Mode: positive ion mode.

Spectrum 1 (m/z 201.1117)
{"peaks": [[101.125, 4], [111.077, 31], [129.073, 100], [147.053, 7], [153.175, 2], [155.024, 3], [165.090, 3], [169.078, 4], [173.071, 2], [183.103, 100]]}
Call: Tentative composition C10H17O4+. A better scan would help confirm this. Much of the strong signal is not assigned to this ion. Eluted at 6.4 min.

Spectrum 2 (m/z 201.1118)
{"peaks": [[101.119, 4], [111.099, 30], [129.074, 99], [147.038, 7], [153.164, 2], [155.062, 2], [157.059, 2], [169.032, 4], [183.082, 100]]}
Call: Tentative composition C10H17O4+. A better scan would help confirm this. Much of the strong signal is not assigned to this ion. Eluted at 6.4 min.

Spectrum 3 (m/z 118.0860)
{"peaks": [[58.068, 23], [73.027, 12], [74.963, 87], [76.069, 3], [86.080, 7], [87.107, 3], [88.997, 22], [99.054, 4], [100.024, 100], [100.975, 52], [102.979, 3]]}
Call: Tentative composition C5H12NO2+. Much of the strong signal is not assigned to this ion. Eluted at 6.4 min.

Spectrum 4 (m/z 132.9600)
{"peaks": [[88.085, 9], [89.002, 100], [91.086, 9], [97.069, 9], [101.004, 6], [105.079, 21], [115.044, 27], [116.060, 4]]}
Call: Likely inorganic or metal-containing ion. A better scan would help confirm this. Eluted at 6.3 min.

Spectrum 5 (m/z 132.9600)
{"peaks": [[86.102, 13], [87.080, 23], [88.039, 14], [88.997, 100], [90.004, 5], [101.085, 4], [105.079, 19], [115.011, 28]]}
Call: Likely inorganic or metal-containing ion. A better scan would help confirm this. Eluted at 6.3 min.

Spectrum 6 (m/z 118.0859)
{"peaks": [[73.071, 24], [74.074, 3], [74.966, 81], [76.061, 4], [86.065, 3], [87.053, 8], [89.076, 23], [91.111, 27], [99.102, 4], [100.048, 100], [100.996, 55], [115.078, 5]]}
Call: Tentative composition C5H12NO2+. A better scan would help confirm this. Much of the strong signal is not assigned to this ion. Eluted at 6.3 min.

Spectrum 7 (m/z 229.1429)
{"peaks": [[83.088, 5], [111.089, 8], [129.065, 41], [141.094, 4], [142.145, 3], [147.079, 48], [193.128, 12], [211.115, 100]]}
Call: Tentative composition C12H21O4+. A better scan would help confirm this. Much of the strong signal is not assigned to this ion. Eluted at 6.4 min.

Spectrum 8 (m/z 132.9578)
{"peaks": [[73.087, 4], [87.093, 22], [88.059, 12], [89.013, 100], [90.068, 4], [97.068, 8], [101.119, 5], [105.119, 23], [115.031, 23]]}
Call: Likely inorganic or metal-containing ion. A better scan would help confirm this. Eluted at 6.4 min.

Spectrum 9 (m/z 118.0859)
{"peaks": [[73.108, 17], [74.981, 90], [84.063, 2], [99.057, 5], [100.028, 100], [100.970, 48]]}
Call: Tentative composition C5H12NO2+. Much of the strong signal is not assigned to this ion. Eluted at 6.4 min.

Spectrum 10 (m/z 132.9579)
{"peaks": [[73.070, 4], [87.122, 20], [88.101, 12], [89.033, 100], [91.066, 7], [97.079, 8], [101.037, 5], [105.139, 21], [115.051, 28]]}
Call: Likely inorganic or metal-containing ion. A better scan would help confirm this. Eluted at 6.4 min.

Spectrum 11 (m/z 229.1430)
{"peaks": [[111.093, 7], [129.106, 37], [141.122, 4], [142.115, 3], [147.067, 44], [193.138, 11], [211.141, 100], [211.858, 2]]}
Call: Tentative composition C12H21O4+. A better scan would help confirm this. Much of the strong signal is not assigned to this ion. Eluted at 6.4 min.

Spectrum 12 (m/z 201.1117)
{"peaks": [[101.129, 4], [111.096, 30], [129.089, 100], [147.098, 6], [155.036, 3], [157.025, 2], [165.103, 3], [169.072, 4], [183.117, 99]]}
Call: Tentative composition C10H17O4+. A better scan would help confirm this. Much of the strong signal is not assigned to this ion. Eluted at 6.3 min.

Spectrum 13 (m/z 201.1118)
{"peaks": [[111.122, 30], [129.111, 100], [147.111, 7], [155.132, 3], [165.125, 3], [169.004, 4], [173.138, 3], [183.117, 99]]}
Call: Tentative composition C10H17O4+. A better scan would help confirm this. Much of the strong signal is not assigned to this ion. Eluted at 6.3 min.

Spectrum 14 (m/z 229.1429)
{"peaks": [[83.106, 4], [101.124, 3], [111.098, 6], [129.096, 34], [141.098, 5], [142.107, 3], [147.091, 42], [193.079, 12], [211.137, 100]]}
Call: Ion formula C12H21O4+; adduct and structure open. A better scan would help confirm this. Much of the strong signal is not assigned to this ion. Eluted at 6.4 min.

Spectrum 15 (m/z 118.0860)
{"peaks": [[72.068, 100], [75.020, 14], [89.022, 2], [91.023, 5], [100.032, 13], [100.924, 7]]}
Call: Tentative composition C5H12NO2+. Much of the strong signal is not assigned to this ion. Eluted at 6.3 min.

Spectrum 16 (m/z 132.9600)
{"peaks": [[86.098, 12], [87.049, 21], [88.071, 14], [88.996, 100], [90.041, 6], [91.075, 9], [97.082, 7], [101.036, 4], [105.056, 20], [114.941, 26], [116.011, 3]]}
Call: Likely inorganic or metal-containing ion. A better scan would help confirm this. Eluted at 6.3 min.

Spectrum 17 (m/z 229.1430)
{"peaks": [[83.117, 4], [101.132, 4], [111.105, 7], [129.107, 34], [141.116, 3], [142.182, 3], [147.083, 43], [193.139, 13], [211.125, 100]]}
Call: Tentative composition C12H21O4+. A better scan would help confirm this. Much of the strong signal is not assigned to this ion. Eluted at 6.3 min.

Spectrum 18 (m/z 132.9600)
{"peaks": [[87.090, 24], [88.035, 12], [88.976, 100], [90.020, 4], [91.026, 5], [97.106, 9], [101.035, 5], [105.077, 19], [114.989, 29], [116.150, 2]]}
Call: Likely inorganic or metal-containing ion. A better scan would help confirm this. Eluted at 6.4 min.

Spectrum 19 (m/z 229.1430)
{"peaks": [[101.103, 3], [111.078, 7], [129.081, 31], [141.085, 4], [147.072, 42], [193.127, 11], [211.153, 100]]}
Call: Ion formula C12H21O4+; adduct and structure open. A better scan would help confirm this. Much of the strong signal is not assigned to this ion. Eluted at 6.3 min.

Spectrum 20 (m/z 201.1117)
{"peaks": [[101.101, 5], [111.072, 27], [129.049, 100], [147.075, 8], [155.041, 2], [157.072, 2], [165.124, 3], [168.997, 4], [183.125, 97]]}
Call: Tentative composition C10H17O4+. A better scan would help confirm this. Much of the strong signal is not assigned to this ion. Eluted at 6.4 min.

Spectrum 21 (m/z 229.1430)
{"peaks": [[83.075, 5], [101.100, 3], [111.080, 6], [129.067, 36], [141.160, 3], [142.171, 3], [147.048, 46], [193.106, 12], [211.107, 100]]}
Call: Tentative composition C12H21O4+. A better scan would help confirm this. Much of the strong signal is not assigned to this ion. Eluted at 6.3 min.

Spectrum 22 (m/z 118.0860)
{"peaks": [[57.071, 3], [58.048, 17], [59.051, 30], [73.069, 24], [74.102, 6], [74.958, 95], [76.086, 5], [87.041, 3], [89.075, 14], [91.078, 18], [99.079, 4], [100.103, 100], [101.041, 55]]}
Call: Tentative composition C5H12NO2+. Much of the strong signal is not assigned to this ion. Eluted at 6.3 min.

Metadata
Species: Homo sapiens
MS platform: LTQ Orbitrap Velos (Thermo Scientific)
Material: maternal plasma
Project: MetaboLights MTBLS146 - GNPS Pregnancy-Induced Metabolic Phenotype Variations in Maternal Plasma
